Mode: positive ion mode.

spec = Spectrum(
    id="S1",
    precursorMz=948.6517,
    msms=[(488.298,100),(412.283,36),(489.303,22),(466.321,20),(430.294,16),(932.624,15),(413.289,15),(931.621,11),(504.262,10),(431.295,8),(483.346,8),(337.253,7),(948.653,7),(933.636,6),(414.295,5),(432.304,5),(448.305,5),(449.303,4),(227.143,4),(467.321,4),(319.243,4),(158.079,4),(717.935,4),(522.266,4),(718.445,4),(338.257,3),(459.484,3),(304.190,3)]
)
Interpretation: Ion formula probably C52H90N3O12+. This ion alone may not settle the call. It comes off at 4.2 min.
Peak formulas, by exact mass: 227.143: C16H19O+ | 319.243: C24H31+ | 931.621: C52H87N2O12+ loss of NH3 | 932.624: C51H86N3O12+ loss of CH4 | 948.653: C52H90N3O12+ precursor

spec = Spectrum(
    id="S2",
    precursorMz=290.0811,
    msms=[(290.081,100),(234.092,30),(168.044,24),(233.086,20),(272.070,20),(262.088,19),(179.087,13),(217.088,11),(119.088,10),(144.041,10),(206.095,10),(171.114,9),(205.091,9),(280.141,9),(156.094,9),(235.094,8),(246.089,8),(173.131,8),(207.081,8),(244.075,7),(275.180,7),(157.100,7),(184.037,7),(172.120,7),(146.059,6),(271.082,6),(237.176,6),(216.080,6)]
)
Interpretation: Ion formula probably C18H12NO3+. It comes off at 4.3 min.
Structure candidates for C18H11NO3 [M+H]+, most likely first: 2-(3-Hydroxyquinolin-2-yl)indene-1,3-dione, O=C1c2ccccc2C(=O)C1c1nc2ccccc2cc1O 0.14 | 3-(furan-3-yl)-6-hydroxy-2-pyridin-3-ylinden-1-one, O=C1C(c2cccnc2)=C(c2ccoc2)c2ccc(O)cc21 0.06 | something else 0.80
Peak formulas, by exact mass: 168.044: C11H6NO+ loss of C7H6O2 | 184.037: C11H6NO2+ loss of C7H6O | 206.095: C15H12N+ loss of C3O3 | 207.081: C15H11O+ loss of C3HNO2 | 216.080: C16H10N+ loss of C2H2O3 | 234.092: C16H12NO+ loss of C2O2 | 244.075: C17H10NO+ loss of CH2O2 | 246.089: C17H12NO+ loss of CO2 | 262.088: C17H12NO2+ loss of CO | 272.070: C18H10NO2+ loss of H2O | 290.081: C18H12NO3+ precursor

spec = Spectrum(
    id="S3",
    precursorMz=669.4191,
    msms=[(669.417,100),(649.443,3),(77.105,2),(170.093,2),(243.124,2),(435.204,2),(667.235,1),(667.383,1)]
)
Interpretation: Composition C34H62NaO11+; not identified further. This ion alone may not settle the call. It comes off at 6.8 min.

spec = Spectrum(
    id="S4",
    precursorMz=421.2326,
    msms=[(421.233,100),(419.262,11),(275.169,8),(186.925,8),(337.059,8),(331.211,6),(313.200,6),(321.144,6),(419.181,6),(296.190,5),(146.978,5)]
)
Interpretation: Composition C18H39NaO7P+; not identified further. This scan alone may not settle the call. It comes off at 7.1 min.

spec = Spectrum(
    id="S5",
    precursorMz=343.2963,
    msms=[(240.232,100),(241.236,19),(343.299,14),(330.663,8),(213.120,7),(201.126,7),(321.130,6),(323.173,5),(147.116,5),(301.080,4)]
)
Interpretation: Ion formula probably C19H39N2O3+. It comes off at 4.4 min.
Peak formulas, by exact mass: 147.116: C11H15+ loss of C8H24N2O3 | 201.126: C9H17N2O3+ loss of C10H22 | 240.232: C15H30NO+ loss of C4H9NO2 | 343.299: C19H39N2O3+ precursor

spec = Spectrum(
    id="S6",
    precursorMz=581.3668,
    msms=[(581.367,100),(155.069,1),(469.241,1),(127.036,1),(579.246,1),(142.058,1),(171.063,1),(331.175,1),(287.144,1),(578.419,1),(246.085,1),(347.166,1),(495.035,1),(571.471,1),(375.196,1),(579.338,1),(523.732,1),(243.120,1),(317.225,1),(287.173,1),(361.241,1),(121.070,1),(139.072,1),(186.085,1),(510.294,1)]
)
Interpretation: [M+Na]+ of C30H54O9; best candidate, uncertain: Anapoe-X-114, CC(C)(C)CC(C)(C)c1ccc(OCCOCCOCCOCCOCCOCCOCCOCCO)cc1. It comes off at 6.8 min.
Structure candidates for C30H54O9 [M+Na]+, most likely first: Anapoe-X-114, CC(C)(C)CC(C)(C)c1ccc(OCCOCCOCCOCCOCCOCCOCCOCCO)cc1 0.66 | something else 0.34
Peak formulas, by exact mass: 127.036: C4H8NaO3+ | 139.072: C6H12NaO2+ | 171.063: C6H12NaO4+ | 375.196: C16H32NaO8+ | 469.241: C22H38NaO9+ loss of C8H16 | 581.367: C30H54NaO9+ precursor

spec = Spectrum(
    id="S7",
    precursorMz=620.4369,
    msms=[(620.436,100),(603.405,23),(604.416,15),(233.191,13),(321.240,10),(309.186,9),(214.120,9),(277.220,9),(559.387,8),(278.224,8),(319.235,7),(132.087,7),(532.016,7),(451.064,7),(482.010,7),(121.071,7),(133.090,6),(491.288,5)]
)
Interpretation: Ion formula probably C32H62NO10+. It comes off at 6.8 min.
Peak formulas, by exact mass: 233.191: C16H25O+ | 277.220: C18H29O2+ | 309.186: C21H25O2+ | 321.240: C20H33O3+ | 491.288: C24H43O10+ loss of C8H19N | 559.387: C30H55O9+ loss of C2H7NO | 603.405: C32H59O10+ loss of NH3 | 620.436: C32H62NO10+ precursor

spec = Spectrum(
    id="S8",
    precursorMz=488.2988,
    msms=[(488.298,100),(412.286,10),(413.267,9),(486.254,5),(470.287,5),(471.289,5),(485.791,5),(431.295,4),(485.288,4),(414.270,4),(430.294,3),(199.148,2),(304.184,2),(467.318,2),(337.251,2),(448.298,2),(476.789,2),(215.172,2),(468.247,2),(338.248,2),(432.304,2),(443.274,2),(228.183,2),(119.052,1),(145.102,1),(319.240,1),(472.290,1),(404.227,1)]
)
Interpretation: Tentatively glycocholic acid, CC(CCC(=O)NCC(=O)O)C1CCC2C3C(O)CC4CC(O)CCC4(C)C3CC(O)C12C or a related isomer (C26H43NO6, [M+Na]+). It comes off at 4.2 min.
Peak formulas, by exact mass: 145.102: C11H13+ | 413.267: C24H38NaO4+ loss of C2H5NO2 | 432.304: C24H43NNaO4+ loss of C2O2 | 443.274: C25H40NaO5+ loss of CH3NO | 470.287: C26H41NNaO5+ loss of H2O | 488.298: C26H43NNaO6+ precursor

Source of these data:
Species: Cyanobacteria
Acquired on: maXis
Preparation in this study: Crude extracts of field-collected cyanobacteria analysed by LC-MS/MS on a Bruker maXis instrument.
Method: maXis LC-MS/MS
Material: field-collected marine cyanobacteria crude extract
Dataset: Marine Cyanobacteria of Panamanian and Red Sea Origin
